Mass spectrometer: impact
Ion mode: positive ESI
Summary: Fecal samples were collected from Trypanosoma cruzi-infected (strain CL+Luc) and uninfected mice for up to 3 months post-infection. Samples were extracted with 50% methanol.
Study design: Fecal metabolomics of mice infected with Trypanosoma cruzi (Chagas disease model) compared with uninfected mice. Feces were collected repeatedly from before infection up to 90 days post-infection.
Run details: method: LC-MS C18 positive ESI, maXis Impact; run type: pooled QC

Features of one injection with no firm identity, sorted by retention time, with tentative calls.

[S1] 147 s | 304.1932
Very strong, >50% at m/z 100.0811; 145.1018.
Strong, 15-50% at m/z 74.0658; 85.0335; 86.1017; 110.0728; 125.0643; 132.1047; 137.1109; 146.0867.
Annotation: No confident formula. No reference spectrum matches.

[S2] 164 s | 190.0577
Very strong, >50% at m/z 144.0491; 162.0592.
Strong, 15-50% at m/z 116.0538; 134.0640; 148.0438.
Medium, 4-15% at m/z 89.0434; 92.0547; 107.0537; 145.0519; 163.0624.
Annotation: Reads as aluminium adduct ion (AlC10H11O2+). Confidence 0.58.

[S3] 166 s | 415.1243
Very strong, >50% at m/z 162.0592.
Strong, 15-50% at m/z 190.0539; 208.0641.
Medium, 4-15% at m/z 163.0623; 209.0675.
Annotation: Formula candidates: C14H27N2O8S2+ (100% of fragment height). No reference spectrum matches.

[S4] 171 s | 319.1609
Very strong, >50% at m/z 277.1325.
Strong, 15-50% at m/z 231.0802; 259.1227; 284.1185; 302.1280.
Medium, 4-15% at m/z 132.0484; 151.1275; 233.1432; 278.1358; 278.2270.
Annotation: Likely metal adduct ion. Confidence 0.55.

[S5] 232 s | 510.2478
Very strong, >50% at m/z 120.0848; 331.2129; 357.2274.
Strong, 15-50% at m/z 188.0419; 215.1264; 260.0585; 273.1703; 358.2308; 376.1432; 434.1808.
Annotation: No confident formula. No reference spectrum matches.

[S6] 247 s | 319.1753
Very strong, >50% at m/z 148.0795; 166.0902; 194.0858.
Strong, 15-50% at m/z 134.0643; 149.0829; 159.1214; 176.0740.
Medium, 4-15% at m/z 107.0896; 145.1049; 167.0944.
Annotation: Best ion formula, uncertain: C11H23N6O5+. This spectrum alone may not be enough to confirm it. Some main peaks are unassigned, so the spectrum may be mixed.

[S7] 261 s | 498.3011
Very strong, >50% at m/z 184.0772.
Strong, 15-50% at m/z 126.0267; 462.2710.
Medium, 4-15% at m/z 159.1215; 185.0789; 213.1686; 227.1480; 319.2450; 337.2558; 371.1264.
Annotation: Formula candidates: C25H44N3O5S+ (83% of fragment height). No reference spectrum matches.

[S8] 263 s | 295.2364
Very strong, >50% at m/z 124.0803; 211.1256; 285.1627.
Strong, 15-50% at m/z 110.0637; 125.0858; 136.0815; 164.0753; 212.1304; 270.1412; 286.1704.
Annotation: No confident formula. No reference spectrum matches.

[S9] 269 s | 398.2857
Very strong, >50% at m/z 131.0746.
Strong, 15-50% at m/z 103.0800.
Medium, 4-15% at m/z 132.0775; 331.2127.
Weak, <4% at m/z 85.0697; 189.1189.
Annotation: Formula candidates: C21H40N3O2S+ (64% of fragment height). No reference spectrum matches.

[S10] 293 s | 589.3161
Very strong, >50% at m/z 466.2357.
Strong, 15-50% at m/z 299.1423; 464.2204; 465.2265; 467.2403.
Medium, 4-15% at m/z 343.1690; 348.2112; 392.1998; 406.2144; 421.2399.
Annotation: Formula candidates: C29H50O10P+ (100% of fragment height). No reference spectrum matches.

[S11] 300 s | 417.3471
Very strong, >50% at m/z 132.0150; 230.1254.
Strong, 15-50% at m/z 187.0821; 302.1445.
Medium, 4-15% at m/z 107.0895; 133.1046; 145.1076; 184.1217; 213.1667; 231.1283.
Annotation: No confident formula. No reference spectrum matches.

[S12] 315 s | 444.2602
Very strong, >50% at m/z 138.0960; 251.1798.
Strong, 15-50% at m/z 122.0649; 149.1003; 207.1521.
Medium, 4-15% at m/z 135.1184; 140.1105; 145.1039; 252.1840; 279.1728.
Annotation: Small ions: 135.1184 C10H15+. No confident formula. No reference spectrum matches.

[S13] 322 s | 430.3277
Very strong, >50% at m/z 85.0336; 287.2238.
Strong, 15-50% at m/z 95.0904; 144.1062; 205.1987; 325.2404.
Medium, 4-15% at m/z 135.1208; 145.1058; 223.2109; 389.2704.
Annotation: No confident formula. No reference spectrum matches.

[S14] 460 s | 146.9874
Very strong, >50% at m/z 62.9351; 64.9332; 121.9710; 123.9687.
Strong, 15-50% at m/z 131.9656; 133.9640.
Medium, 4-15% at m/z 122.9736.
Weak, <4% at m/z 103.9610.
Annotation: Likely inorganic or metal-containing ion. Confidence 0.80.

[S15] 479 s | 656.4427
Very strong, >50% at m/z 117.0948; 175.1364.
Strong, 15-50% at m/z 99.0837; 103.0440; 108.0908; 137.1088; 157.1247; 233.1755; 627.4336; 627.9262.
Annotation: Small ions: 157.1247 C9H17O2+, 137.1088 C8H13N2+. No confident formula. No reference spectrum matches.

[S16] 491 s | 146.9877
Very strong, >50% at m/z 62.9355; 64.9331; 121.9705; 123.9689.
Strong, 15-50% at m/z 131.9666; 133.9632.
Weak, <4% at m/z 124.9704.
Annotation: Likely inorganic or metal-containing ion. Confidence 0.80.

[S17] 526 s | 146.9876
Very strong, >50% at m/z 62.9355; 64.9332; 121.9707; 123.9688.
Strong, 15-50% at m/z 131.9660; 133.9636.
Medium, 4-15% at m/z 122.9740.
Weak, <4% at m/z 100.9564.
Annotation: Likely inorganic or metal-containing ion. Confidence 0.80.

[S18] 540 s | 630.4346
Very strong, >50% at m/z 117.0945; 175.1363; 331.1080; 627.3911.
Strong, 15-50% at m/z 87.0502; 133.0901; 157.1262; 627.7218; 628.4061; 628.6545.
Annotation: Likely siloxane background ion. A better scan would help confirm this. Confidence 0.92.

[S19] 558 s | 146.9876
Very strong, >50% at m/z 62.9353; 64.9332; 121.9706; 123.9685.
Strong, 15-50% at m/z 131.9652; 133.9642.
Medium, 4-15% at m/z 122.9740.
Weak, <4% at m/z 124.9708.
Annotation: Likely inorganic or metal-containing ion. Confidence 0.80.

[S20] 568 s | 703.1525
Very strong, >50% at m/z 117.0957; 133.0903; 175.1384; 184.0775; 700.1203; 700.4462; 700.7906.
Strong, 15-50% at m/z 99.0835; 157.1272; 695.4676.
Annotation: Likely siloxane background ion. A better scan would help confirm this. Confidence 0.93.

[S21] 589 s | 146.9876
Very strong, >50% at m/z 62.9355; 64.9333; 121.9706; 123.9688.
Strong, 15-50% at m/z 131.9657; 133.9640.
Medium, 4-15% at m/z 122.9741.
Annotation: Likely inorganic or metal-containing ion. Confidence 0.80.

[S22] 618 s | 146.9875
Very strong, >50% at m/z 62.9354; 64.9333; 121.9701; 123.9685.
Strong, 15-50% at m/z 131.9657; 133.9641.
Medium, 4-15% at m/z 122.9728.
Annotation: Likely inorganic or metal-containing ion. Confidence 0.80.

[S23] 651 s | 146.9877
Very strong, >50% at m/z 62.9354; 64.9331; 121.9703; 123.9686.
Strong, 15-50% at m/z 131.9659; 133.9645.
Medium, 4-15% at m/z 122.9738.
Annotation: Likely inorganic or metal-containing ion. Confidence 0.80.

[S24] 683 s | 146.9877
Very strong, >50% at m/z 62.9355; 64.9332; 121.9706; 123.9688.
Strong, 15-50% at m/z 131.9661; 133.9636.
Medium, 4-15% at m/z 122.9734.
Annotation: Likely inorganic or metal-containing ion. Confidence 0.80.

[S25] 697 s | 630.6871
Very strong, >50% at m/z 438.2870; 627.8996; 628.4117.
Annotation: Likely inorganic or metal-containing ion. A better scan would help confirm this. Confidence 0.78.

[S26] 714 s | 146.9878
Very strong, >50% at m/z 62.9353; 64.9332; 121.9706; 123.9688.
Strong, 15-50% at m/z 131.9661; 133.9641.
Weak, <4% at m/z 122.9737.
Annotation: Likely inorganic or metal-containing ion. Confidence 0.80.

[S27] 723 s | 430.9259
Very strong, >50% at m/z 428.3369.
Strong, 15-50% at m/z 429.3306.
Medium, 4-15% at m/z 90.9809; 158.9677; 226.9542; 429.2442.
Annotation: Likely inorganic or metal-containing ion. A better scan would help confirm this. Confidence 0.67.

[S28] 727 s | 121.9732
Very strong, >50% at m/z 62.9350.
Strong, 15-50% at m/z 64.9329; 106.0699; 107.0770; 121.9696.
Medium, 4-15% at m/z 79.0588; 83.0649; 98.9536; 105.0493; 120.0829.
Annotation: Likely inorganic or metal-containing ion. Confidence 0.80.

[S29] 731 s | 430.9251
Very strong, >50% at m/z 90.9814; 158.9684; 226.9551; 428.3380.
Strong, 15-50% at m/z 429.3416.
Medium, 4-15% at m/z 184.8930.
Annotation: Likely inorganic or metal-containing ion. Confidence 0.80.

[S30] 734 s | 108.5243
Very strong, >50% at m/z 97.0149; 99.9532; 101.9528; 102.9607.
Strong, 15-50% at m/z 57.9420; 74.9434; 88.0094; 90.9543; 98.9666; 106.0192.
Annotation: Likely inorganic or metal-containing ion. Confidence 0.80.

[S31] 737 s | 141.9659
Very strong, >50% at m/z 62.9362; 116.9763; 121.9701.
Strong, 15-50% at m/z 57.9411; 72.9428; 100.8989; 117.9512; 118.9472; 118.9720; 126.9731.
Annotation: Likely inorganic or metal-containing ion. Confidence 0.80.

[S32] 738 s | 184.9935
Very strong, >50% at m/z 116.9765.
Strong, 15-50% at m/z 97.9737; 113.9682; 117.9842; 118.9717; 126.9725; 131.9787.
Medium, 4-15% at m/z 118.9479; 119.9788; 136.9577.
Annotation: Likely inorganic or metal-containing ion. Confidence 0.80.

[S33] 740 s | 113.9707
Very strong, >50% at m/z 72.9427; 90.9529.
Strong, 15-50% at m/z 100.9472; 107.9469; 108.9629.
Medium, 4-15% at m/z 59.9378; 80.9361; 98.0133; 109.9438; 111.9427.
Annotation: Likely inorganic or metal-containing ion. Confidence 0.80.

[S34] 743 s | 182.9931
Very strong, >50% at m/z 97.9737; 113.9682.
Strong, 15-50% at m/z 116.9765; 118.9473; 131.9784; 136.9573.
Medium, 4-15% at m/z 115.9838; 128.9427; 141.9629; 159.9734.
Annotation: Likely inorganic or metal-containing ion. Confidence 0.80.

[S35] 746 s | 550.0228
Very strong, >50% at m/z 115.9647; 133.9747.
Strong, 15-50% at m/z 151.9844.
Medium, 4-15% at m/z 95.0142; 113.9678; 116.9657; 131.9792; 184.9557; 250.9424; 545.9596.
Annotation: Likely inorganic or metal-containing ion. Confidence 0.80.
